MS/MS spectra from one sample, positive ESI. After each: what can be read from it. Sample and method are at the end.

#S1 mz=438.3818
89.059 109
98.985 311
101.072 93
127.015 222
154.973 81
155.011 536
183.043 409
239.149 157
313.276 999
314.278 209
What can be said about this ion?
Ion formula probably C23H52NO6+. This scan alone may not settle the call. Much of the strong signal is not assigned to this ion. Retention time: 7.6 min.

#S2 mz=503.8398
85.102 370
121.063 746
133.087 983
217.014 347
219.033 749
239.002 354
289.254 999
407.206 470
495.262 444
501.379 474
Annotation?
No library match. No confident formula. Low-mass fragments fit 133.087 C6H13O3+, 85.102 C6H13+. Retention time: 7.8 min.

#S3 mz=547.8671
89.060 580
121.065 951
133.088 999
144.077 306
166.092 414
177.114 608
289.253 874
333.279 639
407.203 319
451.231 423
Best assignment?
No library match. No confident formula. Low-mass fragments fit 144.077 C5H10N3O2+, 89.060 C4H9O2+. Retention time: 7.8 min.

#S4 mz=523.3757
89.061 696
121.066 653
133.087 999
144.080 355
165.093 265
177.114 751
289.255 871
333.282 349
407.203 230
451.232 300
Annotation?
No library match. Tentative formulas, best first: C29H51N2O6+ (score 0.13, explains 63%). Low-mass fragments fit 165.093 C10H13O2+, 121.066 C8H9O+. Retention time: 7.9 min.

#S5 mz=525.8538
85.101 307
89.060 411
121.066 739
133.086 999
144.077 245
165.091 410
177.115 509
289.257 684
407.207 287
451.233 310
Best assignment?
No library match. No confident formula. Low-mass fragments fit 121.066 C8H9O+, 89.060 C4H9O2+, 85.101 C6H13+. Retention time: 7.9 min.

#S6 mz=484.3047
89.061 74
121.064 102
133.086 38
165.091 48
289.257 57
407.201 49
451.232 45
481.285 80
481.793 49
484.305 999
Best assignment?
Ion formula probably C24H42N3O7+. This spectrum alone may not be enough to confirm it. Retention time: 7.9 min.
Annotated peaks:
165.091 C10H13O2+
121.064 C8H9O+

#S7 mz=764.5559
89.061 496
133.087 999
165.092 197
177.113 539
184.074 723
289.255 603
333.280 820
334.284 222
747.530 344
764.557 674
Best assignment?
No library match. No confident formula. Mass differences fit NH3 to 747.530. Low-mass fragments fit 89.061 C4H9O2+. Retention time: 8.0 min.

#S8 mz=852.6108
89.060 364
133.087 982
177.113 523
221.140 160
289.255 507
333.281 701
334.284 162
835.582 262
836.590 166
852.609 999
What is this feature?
Likely formula C44H82O14 ([M+NH4]+, ion C44H86NO14+). Retention time: 8.0 min.
Annotated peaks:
852.609 C44H86NO14+ (precursor)
835.582 C44H83O14+ (NH3 lost)
333.281 C22H37O2+
289.255 C20H33O+
221.140 C10H21O5+
177.113 C8H17O4+
133.087 C6H13O3+
89.060 C4H9O2+

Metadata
Source given for the study: food metagenome
Mass spectrometer: maXis
Preparation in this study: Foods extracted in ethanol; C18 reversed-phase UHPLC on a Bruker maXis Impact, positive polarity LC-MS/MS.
Material: food
Method: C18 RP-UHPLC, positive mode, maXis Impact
Dose: 1x dilution
Extract: ethanol
Data set: FOOD Project - Plate 1
